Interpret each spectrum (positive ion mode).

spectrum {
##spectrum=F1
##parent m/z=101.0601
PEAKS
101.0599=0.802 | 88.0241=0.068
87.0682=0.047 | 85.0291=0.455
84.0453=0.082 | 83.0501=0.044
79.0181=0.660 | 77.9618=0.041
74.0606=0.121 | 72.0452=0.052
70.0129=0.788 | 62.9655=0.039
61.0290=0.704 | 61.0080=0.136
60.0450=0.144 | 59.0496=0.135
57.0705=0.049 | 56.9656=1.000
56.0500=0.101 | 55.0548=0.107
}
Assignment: Losses from the precursor: C2H2O to 59.0496, CH2O2 to 55.0548. Fragments with one fitting formula: 85.0291 C4H5O2+, 61.0290 C2H5O2+, 60.0450 C2H6NO+, 59.0496 C3H7O+, 56.0500 C3H6N+, 55.0548 C4H7+. No confident formula. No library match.

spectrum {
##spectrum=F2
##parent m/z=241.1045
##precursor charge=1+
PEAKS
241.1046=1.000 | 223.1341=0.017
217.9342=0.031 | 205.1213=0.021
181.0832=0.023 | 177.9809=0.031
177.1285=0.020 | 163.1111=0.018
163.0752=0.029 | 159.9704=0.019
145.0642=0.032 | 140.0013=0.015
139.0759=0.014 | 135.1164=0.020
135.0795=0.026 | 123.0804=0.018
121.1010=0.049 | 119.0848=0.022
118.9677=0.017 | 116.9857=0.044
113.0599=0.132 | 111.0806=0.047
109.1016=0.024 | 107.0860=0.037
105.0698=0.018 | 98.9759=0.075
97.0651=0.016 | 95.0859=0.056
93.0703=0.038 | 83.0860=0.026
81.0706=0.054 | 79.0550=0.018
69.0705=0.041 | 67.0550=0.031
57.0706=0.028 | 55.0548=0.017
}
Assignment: Losses from the precursor: C2H4O2 to 181.0832. Fragments with one fitting formula: 113.0599 C6H9O2+, 111.0806 C7H11O+, 109.1016 C8H13+, 105.0698 C8H9+, 97.0651 C6H9O+, 95.0859 C7H11+, 83.0860 C6H11+, 81.0706 C6H9+, 79.0550 C6H7+, 69.0705 C5H9+, 55.0548 C4H7+. No confident formula. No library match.

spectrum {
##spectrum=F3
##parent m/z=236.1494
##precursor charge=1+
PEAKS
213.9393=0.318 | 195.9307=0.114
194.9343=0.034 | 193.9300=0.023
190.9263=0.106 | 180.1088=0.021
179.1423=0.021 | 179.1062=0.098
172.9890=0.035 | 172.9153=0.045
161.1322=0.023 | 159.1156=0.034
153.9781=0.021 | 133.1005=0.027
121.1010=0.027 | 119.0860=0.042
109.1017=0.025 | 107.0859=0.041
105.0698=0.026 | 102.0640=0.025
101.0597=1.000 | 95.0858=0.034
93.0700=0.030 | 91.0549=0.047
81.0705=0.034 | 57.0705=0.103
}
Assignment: Fragments with one fitting formula: 101.0597 C5H9O2+, 57.0705 C4H9+. No confident formula. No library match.

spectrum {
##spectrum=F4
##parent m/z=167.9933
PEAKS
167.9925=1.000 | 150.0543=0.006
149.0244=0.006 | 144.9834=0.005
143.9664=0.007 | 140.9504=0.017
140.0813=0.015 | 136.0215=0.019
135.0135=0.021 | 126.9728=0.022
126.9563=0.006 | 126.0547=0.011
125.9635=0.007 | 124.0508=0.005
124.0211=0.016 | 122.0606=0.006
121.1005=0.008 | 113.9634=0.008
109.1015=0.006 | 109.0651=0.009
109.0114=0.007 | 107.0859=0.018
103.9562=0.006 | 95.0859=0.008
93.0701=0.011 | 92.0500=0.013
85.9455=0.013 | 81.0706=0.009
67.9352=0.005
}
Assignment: No confident formula. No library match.

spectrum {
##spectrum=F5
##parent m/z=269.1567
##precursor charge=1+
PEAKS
269.1577=0.179 = C15H25O2S+ (precursor) | 251.1453=0.097
201.1647=0.250 = C15H21+ loss of H4O2S | 189.1628=0.293
173.1329=0.076 = C13H17+ loss of C2H8O2S | 161.1319=0.071
159.1160=0.240 | 157.1009=0.056 = C12H13+
149.0415=0.063 | 147.1169=0.141 = C11H15+
146.1046=0.050 | 145.1015=1.000 = C11H13+
137.0658=0.170 | 136.0621=0.622
135.1171=0.051 = C10H15+ | 133.1009=0.283 = C10H13+
131.0849=0.319 | 123.1168=0.050 = C9H15+
121.1009=0.116 = C9H13+ | 119.0862=0.280 = C9H11+
117.0698=0.069 = C9H9+ | 109.1015=0.140 = C8H13+
107.0857=0.131 = C8H11+ | 105.0698=0.482 = C8H9+
104.9924=0.237 | 95.0857=0.177 = C7H11+
93.0699=0.109 = C7H9+ | 91.0549=0.070 = C7H7+
83.0858=0.049 = C6H11+ | 81.0704=0.173 = C6H9+
71.0860=0.052 = C5H11+ | 69.0704=0.103 = C5H9+
67.0548=0.065 = C5H7+ | 62.9908=0.053 = CH3OS+
57.0705=0.073 = C4H9+ | 55.0547=0.055 = C4H7+
}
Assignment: Ion formula probably C15H25O2S+. (p = 0.69).

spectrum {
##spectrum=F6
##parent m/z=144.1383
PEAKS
144.1382=1.000 = C8H18NO+ (precursor) | 139.0178=0.010
127.0387=0.015 | 126.0546=0.009
121.9666=0.084 | 121.0076=0.017
120.9650=0.027 | 116.1076=0.007
115.0538=0.013 | 109.1016=0.007
103.9559=0.017 | 102.0917=0.101 = C5H12NO+ loss of C3H6
100.0755=0.009 | 99.0446=0.067
98.0604=0.040 | 88.0765=0.308 = C4H10NO+ loss of C4H8
86.0601=0.011 | 84.0453=0.006
83.0858=0.010 | 74.0607=0.101 = C3H8NO+ loss of C5H10
71.0860=0.010 | 71.0500=0.029 = C4H7O+ loss of C4H11N
70.0657=0.009 | 69.0704=0.009
67.0549=0.008 | 62.9296=0.017
57.0706=0.141 = C4H9+ loss of C4H9NO | 57.0339=0.007
55.0548=0.010
}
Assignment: Likely formula C8H17NO ([M+H]+, ion C8H18NO+). A better scan would help confirm this. (p = 0.92).
Chance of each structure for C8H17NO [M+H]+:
- 44% Octanamide, CCCCCCCC(N)=O
- 56% something else

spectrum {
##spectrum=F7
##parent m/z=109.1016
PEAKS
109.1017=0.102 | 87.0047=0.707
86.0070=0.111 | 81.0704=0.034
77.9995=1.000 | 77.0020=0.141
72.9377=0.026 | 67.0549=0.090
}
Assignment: Ion formula probably C8H13+. This spectrum alone may not be enough to confirm it. Much of the strong signal is not assigned to this ion.

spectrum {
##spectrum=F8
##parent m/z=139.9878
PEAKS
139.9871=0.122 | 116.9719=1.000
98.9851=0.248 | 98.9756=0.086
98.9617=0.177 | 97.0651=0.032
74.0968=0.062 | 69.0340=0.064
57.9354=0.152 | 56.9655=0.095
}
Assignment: Reads as inorganic or metal-containing ion. (p = 0.80).

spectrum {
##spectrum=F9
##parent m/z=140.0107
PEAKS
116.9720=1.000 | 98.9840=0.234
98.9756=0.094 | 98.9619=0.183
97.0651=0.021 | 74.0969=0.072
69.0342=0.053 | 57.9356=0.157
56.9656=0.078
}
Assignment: Fragments with one fitting formula: 69.0342 C4H5O+. No confident formula. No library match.

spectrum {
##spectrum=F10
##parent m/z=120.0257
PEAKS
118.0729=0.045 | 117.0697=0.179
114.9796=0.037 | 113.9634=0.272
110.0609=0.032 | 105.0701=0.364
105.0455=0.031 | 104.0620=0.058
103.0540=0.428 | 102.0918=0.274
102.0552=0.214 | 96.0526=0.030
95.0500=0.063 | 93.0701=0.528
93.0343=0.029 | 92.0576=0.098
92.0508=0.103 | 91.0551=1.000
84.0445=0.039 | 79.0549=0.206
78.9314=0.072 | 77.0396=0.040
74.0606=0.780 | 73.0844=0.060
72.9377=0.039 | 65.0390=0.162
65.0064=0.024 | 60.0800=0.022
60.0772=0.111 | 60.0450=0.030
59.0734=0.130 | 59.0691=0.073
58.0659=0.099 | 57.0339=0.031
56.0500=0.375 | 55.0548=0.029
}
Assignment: No confident formula. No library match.

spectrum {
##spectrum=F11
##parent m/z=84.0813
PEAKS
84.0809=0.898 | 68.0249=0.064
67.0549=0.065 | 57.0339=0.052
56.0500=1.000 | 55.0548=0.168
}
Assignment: Losses from the precursor: C2H4 to 56.0500. Fragments with one fitting formula: 67.0549 C5H7+, 56.0500 C3H6N+, 55.0548 C4H7+. No confident formula. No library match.

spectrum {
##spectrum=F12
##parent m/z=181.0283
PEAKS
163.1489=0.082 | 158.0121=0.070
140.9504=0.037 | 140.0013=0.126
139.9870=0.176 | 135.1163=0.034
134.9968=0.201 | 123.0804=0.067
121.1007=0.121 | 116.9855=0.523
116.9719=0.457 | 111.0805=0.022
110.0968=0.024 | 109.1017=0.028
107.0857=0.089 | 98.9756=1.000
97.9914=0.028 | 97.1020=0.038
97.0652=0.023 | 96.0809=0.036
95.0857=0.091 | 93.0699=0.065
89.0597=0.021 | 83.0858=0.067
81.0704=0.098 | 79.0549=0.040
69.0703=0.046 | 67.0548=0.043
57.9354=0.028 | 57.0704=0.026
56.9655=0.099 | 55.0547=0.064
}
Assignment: Reads as inorganic or metal-containing ion. (p = 0.80).

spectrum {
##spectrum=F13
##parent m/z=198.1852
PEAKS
198.1844=0.947 = C12H24NO+ (precursor) | 181.1589=0.457 = C12H21O+ loss of NH3
175.9850=0.995 | 163.1490=0.720 = C12H19+ loss of H2O + NH3
157.9736=0.737 | 156.9768=0.259
155.9742=0.116 | 152.9694=0.192
140.0723=0.113 | 134.9579=0.341
133.9605=0.149 | 132.9575=0.177
131.9950=0.349 | 128.1075=0.122 = C7H14NO+ loss of C5H10
125.0969=0.136 = C8H13O+ loss of C4H11N | 121.1007=0.219 = C9H13+ loss of C3H11NO
116.9719=1.000 | 115.9641=0.436
114.0914=0.259 = C6H12NO+ loss of C6H12 | 113.9854=0.142
111.0806=0.217 = C7H11O+ loss of C5H13N | 107.0857=0.304 = C8H11+ loss of C4H13NO
100.0766=0.260 = C5H10NO+ loss of C7H14 | 98.9618=0.291
97.1020=0.575 = C7H13+ | 97.0651=0.217 = C6H9O+
95.0857=0.263 = C7H11+ | 93.0699=0.152 = C7H9+
86.0601=0.160 = C4H8NO+ | 83.0858=0.981 = C6H11+
81.0704=0.298 = C6H9+ | 71.0859=0.130 = C5H11+
69.0703=0.531 = C5H9+ | 67.0548=0.113 = C5H7+
57.0704=0.317 = C4H9+ | 55.0547=0.399 = C4H7+
}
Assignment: The ion is C12H24NO+. (p = 0.99).

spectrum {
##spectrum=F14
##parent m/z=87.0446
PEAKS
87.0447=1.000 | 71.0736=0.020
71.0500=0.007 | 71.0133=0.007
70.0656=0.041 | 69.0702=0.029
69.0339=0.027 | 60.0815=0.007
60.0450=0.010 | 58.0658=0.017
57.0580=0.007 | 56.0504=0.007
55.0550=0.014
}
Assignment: Losses from the precursor: H2O to 69.0339. Fragments with one fitting formula: 71.0133 C3H3O2+, 69.0339 C4H5O+. No confident formula. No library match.

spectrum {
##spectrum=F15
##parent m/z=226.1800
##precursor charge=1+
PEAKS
226.1810=0.720 = C13H24NO2+ (precursor) | 208.1697=0.207 = C13H22NO+ loss of H2O
198.1845=0.127 | 181.1773=0.061
181.1590=0.186 = C12H21O+ loss of CH3NO | 180.1736=1.000
173.1328=0.140 = C13H17+ loss of 2 H2O + NH3 | 163.1489=0.535 = C12H19+ loss of CH5NO2
138.1283=0.121 = C9H16N+ loss of C4H8O2 | 135.1165=0.075 = C10H15+ loss of C3H9NO2
131.0850=0.091 = C10H11+ loss of C3H13NO2 | 125.0969=0.079 = C8H13O+
124.1115=0.155 = C8H14N+ | 121.1008=0.352 = C9H13+
114.0914=0.123 = C6H12NO+ | 111.0807=0.156 = C7H11O+
110.0969=0.096 = C7H12N+ | 109.1017=0.096 = C8H13+
107.0859=0.377 = C8H11+ | 100.0757=0.131 = C5H10NO+
97.1021=0.389 = C7H13+ | 97.0651=0.160 = C6H9O+
96.0809=0.060 = C6H10N+ | 95.0859=0.513 = C7H11+
93.0701=0.243 = C7H9+ | 86.0602=0.089 = C4H8NO+
85.0654=0.077 = C5H9O+ | 83.0859=0.676 = C6H11+
81.0705=0.617 = C6H9+ | 79.0550=0.160 = C6H7+
72.0814=0.060 = C4H10N+ | 71.0861=0.114 = C5H11+
69.0704=0.345 = C5H9+ | 67.0550=0.227 = C5H7+
57.0705=0.209 = C4H9+ | 55.0548=0.301 = C4H7+
}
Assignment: The ion is C13H24NO2+. (p = 1.00).

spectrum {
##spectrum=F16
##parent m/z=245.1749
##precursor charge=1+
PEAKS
227.1823=0.234 | 226.1814=1.000
209.1730=0.059 | 208.1698=0.209
198.1846=0.192 | 181.1774=0.147
181.1590=0.155 = C12H21O+ loss of CH2O2 + H2O | 180.1738=0.649
173.1334=0.108 = C13H17+ loss of H8O4 | 164.1514=0.085
163.1492=0.416 = C12H19+ loss of CH6O4 | 138.1285=0.073
135.1166=0.050 = C10H15+ | 131.0848=0.054
125.0958=0.062 = C8H13O+ | 124.1115=0.080
123.1172=0.049 = C9H15+ | 121.1010=0.197 = C9H13+
114.0916=0.058 | 111.0808=0.094 = C7H11O+
110.0971=0.053 | 109.1017=0.083 = C8H13+
107.0860=0.248 = C8H11+ | 100.0758=0.076
97.1011=0.228 = C7H13+ | 97.0652=0.097 = C6H9O+
95.0860=0.346 = C7H11+ | 93.0701=0.158 = C7H9+
83.0860=0.393 = C6H11+ | 81.0706=0.373 = C6H9+
79.0552=0.072 = C6H7+ | 71.0861=0.061 = C5H11+
69.0704=0.198 = C5H9+ | 67.0550=0.153 = C5H7+
57.0705=0.119 = C4H9+ | 55.0549=0.156 = C4H7+
}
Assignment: Likely formula C13H24O4 ([M+H]+, ion C13H25O4+). (p = 0.94).
Chance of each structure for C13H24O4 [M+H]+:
- 12% Brassylic acid, O=C(O)CCCCCCCCCCCC(=O)O
- 3% 12-methoxy-12-oxododecanoic acid, COC(=O)CCCCCCCCCCC(=O)O
- 85% something else

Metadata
Source given for the study: Rattus norvegicus
MS platform: Thermo Q Exactive HF-X Orbitrap
Preparation in this study: Cells washed with PBS, quenched in methanol, extracted with methanol:water 4:1 by freeze-thaw, reconstituted in methanol:water 7:3. HSS T3 reversed-phase UPLC, Q Exactive HF-X, positive and negative ESI, full scan m/z 75-1000 with data-dependent MS2.
Sample: method: positive ion mode, reversed phase HSS T3; chromatography: Reversed phase; ACQUITY UPLC HSS T3 (100 x 2.1mm,1.8um); material: Rat H9C2 cell line
Study: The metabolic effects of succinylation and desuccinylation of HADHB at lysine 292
